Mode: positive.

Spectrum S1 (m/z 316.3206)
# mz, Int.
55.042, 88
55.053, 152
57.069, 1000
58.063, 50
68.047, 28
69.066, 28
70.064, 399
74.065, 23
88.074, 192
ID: Tentatively 2-[2-hydroxyethyl(pentadecyl)amino]ethanol, CCCCCCCCCCCCCCCN(CCO)CCO or a related isomer (C19H41NO2, [M+H]+). Class: Organonitrogen compounds. RT = 143 s.
Possible structures for C19H41NO2 [M+H]+ (probability): 56% 2-[2-hydroxyethyl(pentadecyl)amino]ethanol, CCCCCCCCCCCCCCCN(CCO)CCO | 44% none of these
Fragment ions: 88.074 C4H10NO+ | 70.064 C4H8N+ | 57.069 C4H9+ | 55.053 C4H7+

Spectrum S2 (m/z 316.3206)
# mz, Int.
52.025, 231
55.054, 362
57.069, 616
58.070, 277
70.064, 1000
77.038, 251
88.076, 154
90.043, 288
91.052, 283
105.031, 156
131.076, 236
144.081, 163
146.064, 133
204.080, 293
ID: The ion is C19H42NO2+. RT = 147 s

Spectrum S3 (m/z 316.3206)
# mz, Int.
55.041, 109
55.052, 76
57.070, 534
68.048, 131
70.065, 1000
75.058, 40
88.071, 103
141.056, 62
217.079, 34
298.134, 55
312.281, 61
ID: Tentatively 2-[2-hydroxyethyl(pentadecyl)amino]ethanol, CCCCCCCCCCCCCCCN(CCO)CCO or a related isomer (C19H41NO2, [M+H]+). Class: Organonitrogen compounds. RT = 145 s.
Possible structures for C19H41NO2 [M+H]+ (probability): 55% 2-[2-hydroxyethyl(pentadecyl)amino]ethanol, CCCCCCCCCCCCCCCN(CCO)CCO | 45% none of these
Fragment ions: 70.065 C4H8N+ | 68.048 C4H6N+ | 57.070 C4H9+

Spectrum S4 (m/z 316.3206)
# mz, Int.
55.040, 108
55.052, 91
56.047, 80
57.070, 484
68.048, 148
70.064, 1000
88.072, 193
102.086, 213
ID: Tentatively 2-[2-hydroxyethyl(pentadecyl)amino]ethanol, CCCCCCCCCCCCCCCN(CCO)CCO or a related isomer (C19H41NO2, [M+H]+). RT = 141 s.
Possible structures for C19H41NO2 [M+H]+ (probability): 55% 2-[2-hydroxyethyl(pentadecyl)amino]ethanol, CCCCCCCCCCCCCCCN(CCO)CCO | 45% none of these
Fragment ions: 70.064 C4H8N+ | 68.048 C4H6N+ | 57.070 C4H9+

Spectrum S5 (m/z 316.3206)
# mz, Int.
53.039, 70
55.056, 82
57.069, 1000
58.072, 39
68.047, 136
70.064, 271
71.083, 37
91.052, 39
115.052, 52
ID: Tentatively 2-[2-hydroxyethyl(pentadecyl)amino]ethanol, CCCCCCCCCCCCCCCN(CCO)CCO or a related isomer (C19H41NO2, [M+H]+). RT = 139 s.
Possible structures for C19H41NO2 [M+H]+ (probability): 55% 2-[2-hydroxyethyl(pentadecyl)amino]ethanol, CCCCCCCCCCCCCCCN(CCO)CCO | 45% none of these
Fragment ions: 70.064 C4H8N+ | 57.069 C4H9+ | 53.039 C4H5+

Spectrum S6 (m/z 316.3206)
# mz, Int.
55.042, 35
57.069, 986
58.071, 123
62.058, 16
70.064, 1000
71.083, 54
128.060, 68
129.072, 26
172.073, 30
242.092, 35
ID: Tentatively 2-[2-hydroxyethyl(pentadecyl)amino]ethanol, CCCCCCCCCCCCCCCN(CCO)CCO or a related isomer (C19H41NO2, [M+H]+). Class: Organonitrogen compounds. RT = 141 s.
Possible structures for C19H41NO2 [M+H]+ (probability): 54% 2-[2-hydroxyethyl(pentadecyl)amino]ethanol, CCCCCCCCCCCCCCCN(CCO)CCO | 46% none of these
Fragment ions: 70.064 C4H8N+ | 57.069 C4H9+

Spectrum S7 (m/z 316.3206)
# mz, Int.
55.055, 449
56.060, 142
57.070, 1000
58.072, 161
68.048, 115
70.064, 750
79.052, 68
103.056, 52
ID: Tentatively 2-[2-hydroxyethyl(pentadecyl)amino]ethanol, CCCCCCCCCCCCCCCN(CCO)CCO or a related isomer (C19H41NO2, [M+H]+). Class: Organonitrogen compounds. RT = 139 s.
Possible structures for C19H41NO2 [M+H]+ (probability): 55% 2-[2-hydroxyethyl(pentadecyl)amino]ethanol, CCCCCCCCCCCCCCCN(CCO)CCO | 45% none of these
Fragment ions: 70.064 C4H8N+ | 68.048 C4H6N+ | 57.070 C4H9+ | 55.055 C4H7+

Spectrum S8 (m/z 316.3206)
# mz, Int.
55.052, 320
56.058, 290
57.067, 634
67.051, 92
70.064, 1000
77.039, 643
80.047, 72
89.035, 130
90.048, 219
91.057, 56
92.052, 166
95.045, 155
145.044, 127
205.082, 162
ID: The ion is C19H42NO2+. Some main peaks are unassigned, so the spectrum may be mixed. RT = 147 s

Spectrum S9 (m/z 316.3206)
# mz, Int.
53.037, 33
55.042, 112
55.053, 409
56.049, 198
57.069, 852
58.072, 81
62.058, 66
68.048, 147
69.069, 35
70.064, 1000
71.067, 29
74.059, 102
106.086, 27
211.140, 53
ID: Tentatively 2-[2-hydroxyethyl(pentadecyl)amino]ethanol, CCCCCCCCCCCCCCCN(CCO)CCO or a related isomer (C19H41NO2, [M+H]+). RT = 142 s.
Possible structures for C19H41NO2 [M+H]+ (probability): 55% 2-[2-hydroxyethyl(pentadecyl)amino]ethanol, CCCCCCCCCCCCCCCN(CCO)CCO | 45% none of these
Fragment ions: 74.059 C3H8NO+ | 70.064 C4H8N+ | 62.058 C2H8NO+ | 57.069 C4H9+ | 56.049 C3H6N+ | 55.053 C4H7+

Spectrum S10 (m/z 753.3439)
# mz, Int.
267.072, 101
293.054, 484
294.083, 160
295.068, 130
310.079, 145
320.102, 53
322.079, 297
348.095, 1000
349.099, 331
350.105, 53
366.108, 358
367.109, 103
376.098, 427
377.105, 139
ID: Unassigned. RT = 138 s

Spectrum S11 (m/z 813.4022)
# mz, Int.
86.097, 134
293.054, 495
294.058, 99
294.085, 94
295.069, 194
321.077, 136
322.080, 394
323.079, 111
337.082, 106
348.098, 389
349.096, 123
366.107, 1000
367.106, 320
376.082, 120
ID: Low-mass fragments fit 86.097 C5H12N+. RT = 147 s

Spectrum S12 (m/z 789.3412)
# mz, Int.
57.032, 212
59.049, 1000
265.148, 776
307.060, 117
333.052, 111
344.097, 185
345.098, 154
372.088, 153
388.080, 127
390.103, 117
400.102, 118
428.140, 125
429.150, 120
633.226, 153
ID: Low-mass fragments fit 59.049 C3H7O+. RT = 143 s

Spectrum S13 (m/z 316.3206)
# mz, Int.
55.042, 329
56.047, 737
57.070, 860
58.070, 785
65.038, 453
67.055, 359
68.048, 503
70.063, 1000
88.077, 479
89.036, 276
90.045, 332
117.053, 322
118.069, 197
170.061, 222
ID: Ion formula probably C19H42NO2+. RT = 146 s

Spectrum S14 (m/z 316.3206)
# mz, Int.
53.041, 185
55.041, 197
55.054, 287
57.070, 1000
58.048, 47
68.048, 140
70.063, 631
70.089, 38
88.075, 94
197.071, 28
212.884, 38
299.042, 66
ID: Tentatively 2-[2-hydroxyethyl(pentadecyl)amino]ethanol, CCCCCCCCCCCCCCCN(CCO)CCO or a related isomer (C19H41NO2, [M+H]+). RT = 143 s.
Possible structures for C19H41NO2 [M+H]+ (probability): 55% 2-[2-hydroxyethyl(pentadecyl)amino]ethanol, CCCCCCCCCCCCCCCN(CCO)CCO | 45% none of these
Fragment ions: 88.075 C4H10NO+ | 70.063 C4H8N+ | 68.048 C4H6N+ | 57.070 C4H9+ | 55.054 C4H7+

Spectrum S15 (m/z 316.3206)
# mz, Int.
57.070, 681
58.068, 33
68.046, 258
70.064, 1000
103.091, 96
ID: Tentatively 2-[2-hydroxyethyl(pentadecyl)amino]ethanol, CCCCCCCCCCCCCCCN(CCO)CCO or a related isomer (C19H41NO2, [M+H]+). RT = 145 s.
Possible structures for C19H41NO2 [M+H]+ (probability): 55% 2-[2-hydroxyethyl(pentadecyl)amino]ethanol, CCCCCCCCCCCCCCCN(CCO)CCO | 45% none of these
Fragment ions: 70.064 C4H8N+ | 57.070 C4H9+

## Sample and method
Source: Antarctic bacteria
Instrument: Agilent QTOF
Preparation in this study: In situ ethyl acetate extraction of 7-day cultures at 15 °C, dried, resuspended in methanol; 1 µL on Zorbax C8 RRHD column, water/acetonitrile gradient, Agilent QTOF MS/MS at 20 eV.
Sample metadata: medium: IMA
Study: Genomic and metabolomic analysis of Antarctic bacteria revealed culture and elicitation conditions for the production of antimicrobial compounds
Keywords: Metabolome, Antarctic, Bacteria
Accession: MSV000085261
